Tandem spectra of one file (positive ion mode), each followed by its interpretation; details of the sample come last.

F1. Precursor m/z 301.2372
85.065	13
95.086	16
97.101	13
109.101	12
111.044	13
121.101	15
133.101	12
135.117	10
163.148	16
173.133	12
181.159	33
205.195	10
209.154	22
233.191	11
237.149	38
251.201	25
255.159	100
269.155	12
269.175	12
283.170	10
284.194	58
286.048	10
Likely formula C17H32O4 ([M+H]+, ion C17H33O4+). It comes off at 20.4 min.

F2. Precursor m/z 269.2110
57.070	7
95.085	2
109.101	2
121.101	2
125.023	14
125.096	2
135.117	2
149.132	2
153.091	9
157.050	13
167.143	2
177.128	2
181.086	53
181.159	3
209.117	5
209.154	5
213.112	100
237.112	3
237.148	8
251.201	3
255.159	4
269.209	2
Composition C16H29O3+; not identified further. A better scan would help confirm this. Much of the strong signal is not assigned to this ion. It comes off at 20.4 min.

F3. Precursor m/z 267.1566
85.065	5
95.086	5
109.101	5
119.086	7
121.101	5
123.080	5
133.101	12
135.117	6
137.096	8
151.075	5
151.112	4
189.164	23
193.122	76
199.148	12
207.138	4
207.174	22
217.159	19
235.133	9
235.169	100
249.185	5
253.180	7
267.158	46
Composition C13H24NaO4+; not identified further. This ion alone may not settle the call. Much of the strong signal is not assigned to this ion. It comes off at 20.4 min.

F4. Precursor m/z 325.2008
71.086	13	C5H11+
83.086	10	C6H11+
95.086	8	C7H11+
99.081	16	C6H11O+
109.101	11	C8H13+
133.101	13	C10H13+
135.117	8	C10H15+
139.112	8	C9H15O+
151.112	9	C10H15O+
159.117	9	C12H15+
163.112	11	C11H15O+
177.128	13	C12H17O+
189.112	10	C9H17O4+
209.117	83	C12H17O3+
237.112	100	C13H17O4+
257.190	10
269.138	33	C14H21O5+
275.201	33
293.175	18	C17H25O4+
293.211	28
307.227	10
325.200	19	C18H29O5+ (precursor)
Likely formula C18H28O5 ([M+H]+, ion C18H29O5+). It comes off at 20.5 min.

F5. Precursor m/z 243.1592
69.070	15	C5H9+
81.070	24	C6H9+
83.086	19	C6H11+
95.086	44	C7H11+
97.101	18	C7H13+
105.070	11	C8H9+
107.086	14	C8H11+
109.101	51	C8H13+
119.086	18	C9H11+
121.101	12	C9H13+
123.117	22	C9H15+
133.101	34	C10H13+
135.117	37	C10H15+
147.117	23	C11H15+
151.112	22	C10H15O+
151.148	13	C11H19+
165.164	63	C12H21+
175.148	100
183.174	12
193.159	52
211.169	35
229.180	49
Likely formula C13H22O4 ([M+H]+, ion C13H23O4+). It comes off at 20.5 min.

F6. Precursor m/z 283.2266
71.086	44	C5H11+
85.101	28	C6H13+
95.086	45	C7H11+
107.086	24	C8H11+
109.101	89	C8H13+
121.101	35	C9H13+
123.117	60	C9H15+
135.117	23	C10H15+
139.075	37	C8H11O2+
151.148	24	C11H19+
153.091	23	C9H13O2+
157.050	25
163.148	69	C12H19+
165.164	78	C12H21+
181.086	37
181.159	27	C12H21O+
191.143	30
205.159	58	C14H21O+
209.154	100	C13H21O2+
233.154	59
251.164	42
265.180	23
Ion formula probably C17H31O3+. It comes off at 20.5 min.

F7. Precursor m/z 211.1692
69.070	15	C5H9+
81.070	26	C6H9+
83.086	16	C6H11+
95.086	61	C7H11+
97.101	14	C7H13+
98.984	100
105.033	17
109.065	13	C7H9O+
109.101	49	C8H13+
123.080	14	C8H11O+
123.117	25	C9H15+
127.075	28	C7H11O2+
133.101	22	C10H13+
137.096	18	C9H13O+
137.132	14	C10H17+
151.112	20	C10H15O+
151.148	27	C11H19+
165.164	49	C12H21+
175.148	30	C13H19+
179.107	18
193.159	23	C13H21O+
211.169	80	C13H23O2+ (precursor)
Composition C13H23O2+; not identified further. It comes off at 20.6 min.

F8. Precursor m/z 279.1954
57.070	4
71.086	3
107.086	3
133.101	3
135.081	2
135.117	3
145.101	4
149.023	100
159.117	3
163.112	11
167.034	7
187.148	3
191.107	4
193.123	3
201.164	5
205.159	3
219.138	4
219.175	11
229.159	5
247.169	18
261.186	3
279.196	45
Composition C17H27O3+; not identified further. It comes off at 20.6 min.

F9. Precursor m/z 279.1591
57.070	4
95.086	3
109.101	3
133.101	3
135.117	3
145.101	5	C11H13+
149.023	100	C8H5O3+
149.096	4
159.117	3
163.112	10	C11H15O+
167.034	8	C8H7O4+
179.107	3
187.112	3
187.148	3
191.107	4	C12H15O2+
201.164	5	C15H21+
205.159	3
219.175	11
229.159	5
247.169	18
261.185	4
279.158	5	C16H23O4+ (precursor)
[M+H]+ of C16H22O4; a weak lead is 2-octan-3-yloxycarbonylbenzoic acid, CCCCCC(CC)OC(=O)c1ccccc1C(=O)O or something close to it. Likely class: Benzene and substituted derivatives. It comes off at 20.6 min.
Possible structures for C16H22O4 [M+H]+ (probability): MEHP, CCCCC(CC)COC(=O)c1ccccc1C(=O)O (0.30) | Dibutyl phthalate, CCCCOC(=O)c1ccccc1C(=O)OCCCC (0.12) | Octyl hydrogen phthalate, CCCCCCCCOC(=O)c1ccccc1C(=O)O (0.11) | 2-octan-2-yloxycarbonylbenzoic acid, CCCCCCC(C)OC(=O)c1ccccc1C(=O)O (0.04) | 2-octan-3-yloxycarbonylbenzoic acid, CCCCCC(CC)OC(=O)c1ccccc1C(=O)O (0.03) | none of these (0.40)

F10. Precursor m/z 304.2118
60.045	8
69.070	5	C5H9+
83.085	4	C6H11+
93.070	4
95.085	3
97.065	4	C6H9O+
107.085	4	C8H11+
135.117	30	C10H15+
153.127	25	C10H17O+
163.112	5	C11H15O+
181.122	5
182.054	3
182.118	7
213.148	4
217.872	10
231.159	100	C12H23O4+
237.185	4
241.143	7	C13H21O4+
245.174	6	C13H25O4+
255.159	5	C14H23O4+
272.229	4
286.188	3
Ion formula probably C15H30NO5+. The call may need more than this one scan. It comes off at 20.6 min.

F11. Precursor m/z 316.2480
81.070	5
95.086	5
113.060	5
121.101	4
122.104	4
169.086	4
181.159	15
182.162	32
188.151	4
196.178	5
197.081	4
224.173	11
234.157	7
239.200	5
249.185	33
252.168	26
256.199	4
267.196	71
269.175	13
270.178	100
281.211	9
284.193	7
Composition C17H34NO4+; not identified further. A better scan would help confirm this. Much of the strong signal is not assigned to this ion. It comes off at 20.7 min.

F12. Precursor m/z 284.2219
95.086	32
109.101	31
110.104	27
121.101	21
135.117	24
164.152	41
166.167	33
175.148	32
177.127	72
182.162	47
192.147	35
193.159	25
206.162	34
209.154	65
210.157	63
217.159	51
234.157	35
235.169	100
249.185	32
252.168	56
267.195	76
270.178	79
Likely formula C16H26O3 ([M+NH4]+, ion C16H30NO3+). It comes off at 20.7 min.

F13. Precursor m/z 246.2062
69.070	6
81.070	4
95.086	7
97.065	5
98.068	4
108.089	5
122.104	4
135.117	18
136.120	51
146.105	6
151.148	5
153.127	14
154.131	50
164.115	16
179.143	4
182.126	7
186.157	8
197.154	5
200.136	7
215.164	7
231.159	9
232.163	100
Likely formula C13H24O3 ([M+NH4]+, ion C13H28NO3+). Much of the strong signal is not assigned to this ion. It comes off at 20.7 min.

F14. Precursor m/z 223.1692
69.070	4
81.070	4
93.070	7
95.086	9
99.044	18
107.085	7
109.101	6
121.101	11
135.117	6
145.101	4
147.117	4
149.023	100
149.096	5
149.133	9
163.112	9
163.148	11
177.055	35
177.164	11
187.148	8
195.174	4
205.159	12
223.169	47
Composition C14H23O2+; not identified further. Much of the strong signal is not assigned to this ion. It comes off at 20.7 min.

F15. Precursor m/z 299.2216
69.070	5	C5H9+
81.070	5	C6H9+
95.086	7	C7H11+
97.101	4
109.101	6	C8H13+
111.117	4	C8H15+
119.086	4	C9H11+
121.101	5	C9H13+
123.081	4
123.117	4	C9H15+
133.101	6	C10H13+
137.096	6	C9H13O+
147.117	5	C11H15+
189.164	5	C14H21+
203.180	12	C15H23+
221.190	19	C15H25O+
231.175	5	C16H23O+
239.201	15	C15H27O2+
249.185	55	C16H25O2+
267.196	100	C16H27O3+
281.211	9	C17H29O3+
285.206	5	C16H29O4+
Likely formula C17H30O4 ([M+H]+, ion C17H31O4+). It comes off at 20.7 min.

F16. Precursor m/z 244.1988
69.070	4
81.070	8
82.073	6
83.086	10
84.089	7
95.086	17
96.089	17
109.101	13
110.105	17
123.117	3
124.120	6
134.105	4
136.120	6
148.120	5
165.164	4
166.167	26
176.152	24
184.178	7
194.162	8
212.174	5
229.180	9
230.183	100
Composition C14H27O3+; not identified further. The selected precursor is its M+1 isotope peak. It comes off at 20.7 min.

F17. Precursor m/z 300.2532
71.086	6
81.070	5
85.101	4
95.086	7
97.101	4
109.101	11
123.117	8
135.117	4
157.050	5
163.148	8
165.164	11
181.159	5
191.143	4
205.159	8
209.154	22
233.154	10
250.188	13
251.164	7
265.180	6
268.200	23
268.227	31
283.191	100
Ion formula probably C17H34NO3+. Much of the strong signal is not assigned to this ion. It comes off at 20.8 min.

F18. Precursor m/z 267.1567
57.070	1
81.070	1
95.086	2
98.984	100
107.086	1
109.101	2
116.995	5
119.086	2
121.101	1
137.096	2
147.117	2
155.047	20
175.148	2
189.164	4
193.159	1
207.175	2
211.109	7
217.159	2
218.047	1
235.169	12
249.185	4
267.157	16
Ion formula probably C13H24NaO4+. This ion alone may not settle the call. It comes off at 20.8 min.

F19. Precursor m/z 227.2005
67.054	25	C5H7+
69.070	49	C5H9+
81.070	49	C6H9+
83.086	41	C6H11+
93.070	44	C7H9+
95.086	41	C7H11+
97.101	38	C7H13+
107.086	39	C8H11+
109.101	39	C8H13+
111.117	27	C8H15+
121.101	40	C9H13+
125.060	22
135.117	54
139.075	23
139.112	34	C9H15O+
149.133	91	C11H17+
159.117	36
167.143	26	C11H19O+
177.128	30
191.179	43	C14H23+
195.138	100
209.190	37	C14H25O+
Composition C14H27O2+; not identified further. It comes off at 20.8 min.

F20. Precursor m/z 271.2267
69.070	28	C5H9+
81.070	32	C6H9+
83.086	34	C6H11+
93.070	26	C7H9+
95.086	61	C7H11+
97.101	32	C7H13+
109.101	52	C8H13+
119.086	27	C9H11+
121.101	38	C9H13+
123.117	29	C9H15+
133.101	70	C10H13+
135.117	30	C10H15+
137.096	27	C9H13O+
147.117	30	C11H15+
151.112	24
161.132	24
189.164	100	C14H21+
207.174	56	C14H23O+
217.159	25
217.195	29	C16H25+
235.169	88
271.225	41	C16H31O3+ (precursor)
Likely formula C16H30O3 ([M+H]+, ion C16H31O3+). It comes off at 20.9 min.

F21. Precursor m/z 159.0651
55.054	10	C4H7+
57.034	34	C3H5O+
57.070	14	C4H9+
67.054	10	C5H7+
71.049	12	C4H7O+
81.070	100	C6H9+
89.060	16	C4H9O2+
95.086	68
99.044	13	C5H7O2+
99.080	58
103.075	17	C5H11O2+
109.065	13
113.060	9	C6H9O2+
113.096	30
117.055	17	C5H9O3+
117.070	28
123.080	27
127.075	45
131.086	40
141.091	24
144.093	9
159.065	81	C7H11O4+ (precursor)
Likely formula C7H10O4 ([M+H]+, ion C7H11O4+). It comes off at 20.9 min.

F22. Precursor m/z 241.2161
69.070	23	C5H9+
81.070	26	C6H9+
83.086	27	C6H11+
93.070	16	C7H9+
95.086	40	C7H11+
97.101	25	C7H13+
107.086	30	C8H11+
109.101	30	C8H13+
111.117	17	C8H15+
121.101	30	C9H13+
135.117	34
149.133	40
153.091	76
163.148	29	C12H19+
173.132	48
181.159	30	C12H21O+
191.143	43
191.179	33	C14H23+
209.154	100
209.190	36	C14H25O+
223.169	18
241.216	20	C15H29O2+ (precursor)
Composition C15H29O2+; not identified further. It comes off at 20.9 min.

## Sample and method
Source given for the study: environmental samples
Extract: PPL solid-phase extraction
Method: laboratory 24
Material: algae extract 15% in marine DOM
Title: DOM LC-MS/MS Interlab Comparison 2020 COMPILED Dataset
